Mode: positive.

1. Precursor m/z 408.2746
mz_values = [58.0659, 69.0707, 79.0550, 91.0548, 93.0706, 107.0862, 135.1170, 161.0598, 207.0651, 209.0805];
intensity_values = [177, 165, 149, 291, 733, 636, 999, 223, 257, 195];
assignment = ["C3H8N+", "C5H9+", "C6H7+", "C7H7+", "C7H9+", "C8H11+", "C10H15+", "C10H9O2+", "C11H11O4+", "C11H13O4+ (loss of C12H25NO)"]
Call: Ion formula probably C23H38NO5+. Energy setting: 27.5.

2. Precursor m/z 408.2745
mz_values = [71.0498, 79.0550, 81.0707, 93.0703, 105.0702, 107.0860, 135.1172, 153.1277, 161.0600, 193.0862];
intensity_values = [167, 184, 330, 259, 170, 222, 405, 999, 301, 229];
assignment = ["C4H7O+", "C6H7+", "C6H9+", "C7H9+", "C8H9+", "C8H11+", "C10H15+", "C10H17O+", "C10H9O2+", "C11H13O3+"]
Call: C23H38NO5+; most likely C23H34O5 as [M+NH4]+. No structure assigned. Energy setting: 27.5.

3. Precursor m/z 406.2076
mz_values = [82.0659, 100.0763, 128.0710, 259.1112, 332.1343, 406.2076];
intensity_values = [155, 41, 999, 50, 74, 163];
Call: Fragments with one fitting formula: 128.0710 C6H10NO2+. Ranked ion formulas (unconfirmed): C18H32NO9+ 0.84. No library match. Energy setting: 27.5.

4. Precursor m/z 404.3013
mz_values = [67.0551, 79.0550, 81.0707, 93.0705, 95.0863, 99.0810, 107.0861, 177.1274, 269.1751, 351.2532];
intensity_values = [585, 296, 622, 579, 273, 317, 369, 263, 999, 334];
assignment = ["C5H7+", "C6H7+", "C6H9+", "C7H9+", "C7H11+", "C6H11O+", "C8H11+", "C12H17O+", "", "C21H35O4+ (loss of 2 H2O + NH3)"]
Call: C21H42NO6+; most likely C21H38O6 as [M+NH4]+. No structure assigned. Energy setting: 27.5.

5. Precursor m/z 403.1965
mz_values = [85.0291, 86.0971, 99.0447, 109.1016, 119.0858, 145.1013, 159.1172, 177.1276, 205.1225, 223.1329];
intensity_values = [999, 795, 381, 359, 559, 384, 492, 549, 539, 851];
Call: Mass differences fit C6H12O6 to 223.1329. Fragments with one fitting formula: 159.1172 C12H15+, 145.1013 C11H13+, 119.0858 C9H11+, 109.1016 C8H13+, 99.0447 C5H7O2+, 86.0971 C5H12N+, 85.0291 C4H5O2+. Often a marker: 86.0971 (leucine or isoleucine immonium); isomers are possible. Formula: undetermined. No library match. Energy setting: 27.5.

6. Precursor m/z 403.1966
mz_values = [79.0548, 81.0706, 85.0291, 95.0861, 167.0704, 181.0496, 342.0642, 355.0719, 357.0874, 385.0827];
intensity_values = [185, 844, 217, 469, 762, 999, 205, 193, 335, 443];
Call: Ranked ion formulas (unconfirmed): C19H31O9+ 0.66. Top candidate: [M+H]+ of C19H30O9. Assuming C19H31O9+: main product ions: 181.0496 C9H9O4+, 167.0704 C9H11O3+, 95.0861 C7H11+, 85.0291 C4H5O2+, 81.0706 C6H9+, 79.0548 C6H7+. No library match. Energy setting: 27.5.

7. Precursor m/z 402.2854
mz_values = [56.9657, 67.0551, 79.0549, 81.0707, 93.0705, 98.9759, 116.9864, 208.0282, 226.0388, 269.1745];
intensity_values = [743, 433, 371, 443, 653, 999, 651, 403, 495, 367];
assignment = ["", "C5H7+", "C6H7+", "C6H9+", "C7H9+", "", "", "", "", "C15H25O4+ (loss of C6H15NO2)"]
Call: C21H40NO6+; most likely C21H36O6 as [M+NH4]+. No structure assigned. Energy setting: 27.5.

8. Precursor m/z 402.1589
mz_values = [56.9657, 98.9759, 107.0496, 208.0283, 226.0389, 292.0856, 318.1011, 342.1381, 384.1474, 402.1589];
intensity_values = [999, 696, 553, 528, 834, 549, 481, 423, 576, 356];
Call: Likely calcium adduct ion: CaC18H26N4O4+. Energy setting: 27.5.

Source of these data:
Species named by the depositors: Zanthoxylum armatum
Mass spectrometer: Q Exactive
Project: Reference metabolome of Zanthoxylum armatum, several tissues, redundant spectra removed
